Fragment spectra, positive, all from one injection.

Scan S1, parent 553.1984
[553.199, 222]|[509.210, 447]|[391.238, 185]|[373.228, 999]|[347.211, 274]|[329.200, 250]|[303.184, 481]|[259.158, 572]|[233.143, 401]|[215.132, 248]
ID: Neutral losses: CO2 to 509.210. Elutes at 5.6 min.

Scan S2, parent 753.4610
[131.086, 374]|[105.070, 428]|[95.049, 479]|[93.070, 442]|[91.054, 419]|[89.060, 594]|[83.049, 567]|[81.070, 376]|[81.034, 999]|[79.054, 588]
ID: Tentative formulas, best first: C37H69O15+, score 0.44. By mass alone: 131.086 C10H11+, 105.070 C8H9+, 95.049 C6H7O+, 93.070 C7H9+, 91.054 C7H7+, 89.060 C4H9O2+, 83.049 C5H7O+, 81.070 C6H9+, 81.034 C5H5O+, 79.054 C6H7+. Elutes at 5.7 min.

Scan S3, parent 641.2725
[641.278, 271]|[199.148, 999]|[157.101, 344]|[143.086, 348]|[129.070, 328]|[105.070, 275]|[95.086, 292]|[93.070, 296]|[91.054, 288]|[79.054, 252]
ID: Tentative formulas, best first: C38H41O9+, score 0.20. By mass alone: 157.101 C12H13+, 143.086 C11H11+, 129.070 C10H9+, 105.070 C8H9+, 95.086 C7H11+, 93.070 C7H9+, 91.054 C7H7+, 79.054 C6H7+. Elutes at 5.6 min.

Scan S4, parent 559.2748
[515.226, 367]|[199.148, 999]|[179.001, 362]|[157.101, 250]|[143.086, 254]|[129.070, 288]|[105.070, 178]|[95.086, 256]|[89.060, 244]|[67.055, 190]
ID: Best ion formula, uncertain: C27H43O12+. Elutes at 5.6 min.
Fragment ions: 67.055 C5H7+; 89.060 C4H9O2+; 95.086 C7H11+; 105.070 C8H9+; 129.070 C10H9+; 143.086 C11H11+; 157.101 C12H13+; 199.148 C15H19+

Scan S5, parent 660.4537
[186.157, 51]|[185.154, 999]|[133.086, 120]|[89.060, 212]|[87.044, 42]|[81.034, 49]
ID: Likely CCCCCCCCC(=O)OCCOCCOCCOCCOCCOCCOCCOCCOCCOCCOCCO (C31H62O13, [M+NH4]+). Class: Fatty Acyls. Elutes at 5.7 min.
Fragment ions: 81.034 C5H5O+; 87.044 C4H7O2+; 89.060 C4H9O2+ (piece *CCOCCO); 185.154 C11H21O2+ (piece *CCOC(=O)CCCCCCCC)
Chance of each structure for C31H62O13 [M+NH4]+: CCCCCCCCC(=O)OCCOCCOCCOCCOCCOCCOCCOCCOCCOCCOCCO, p=0.70; not listed, p=0.30

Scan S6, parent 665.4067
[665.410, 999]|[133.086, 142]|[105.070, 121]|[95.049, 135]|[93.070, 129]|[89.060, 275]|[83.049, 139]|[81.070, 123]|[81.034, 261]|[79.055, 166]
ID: [M+Na]+ of C31H62O13; best candidate, uncertain: CCCCCCCCC(=O)OCCOCCOCCOCCOCCOCCOCCOCCOCCOCCOCCO. Class: Fatty Acyls. Another ion of the same compound would help confirm this. Elutes at 5.6 min.
Fragment ions: 79.055 C6H7+; 81.034 C5H5O+; 81.070 C6H9+; 83.049 C5H7O+; 89.060 C4H9O2+; 93.070 C7H9+; 95.049 C6H7O+; 105.070 C8H9+; 665.410 precursor

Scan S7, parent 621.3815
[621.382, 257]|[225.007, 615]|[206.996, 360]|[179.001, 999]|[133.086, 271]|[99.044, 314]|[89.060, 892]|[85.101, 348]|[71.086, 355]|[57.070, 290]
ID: Ion formula C29H58NaO12+; adduct and structure open. Another ion of the same compound would help confirm this. Elutes at 5.7 min.
Fragment ions: 57.070 C4H9+; 71.086 C5H11+; 85.101 C6H13+; 89.060 C4H9O2+; 99.044 C5H7O2+; 621.382 precursor

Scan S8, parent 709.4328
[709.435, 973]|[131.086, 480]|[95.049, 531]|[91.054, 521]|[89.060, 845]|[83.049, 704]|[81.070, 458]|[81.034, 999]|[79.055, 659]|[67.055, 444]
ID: Likely formula C33H66O14 ([M+Na]+, ion C33H66NaO14+). Another ion of the same compound would help confirm this. Elutes at 5.7 min.
Fragment ions: 67.055 C5H7+; 79.055 C6H7+; 81.034 C5H5O+; 81.070 C6H9+; 83.049 C5H7O+; 89.060 C4H9O2+; 91.054 C7H7+; 95.049 C6H7O+; 131.086 C10H11+; 709.435 precursor

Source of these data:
Sample origin: Homo sapiens
Mass spectrometer: Q Exactive
Extract: 50% ethanol
Material: feces
Swab type: S1
Method: C18 RP-UHPLC Q Exactive positive
Title: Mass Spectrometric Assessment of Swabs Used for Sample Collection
Keywords: Swab, metabolomics, GNPS, feces
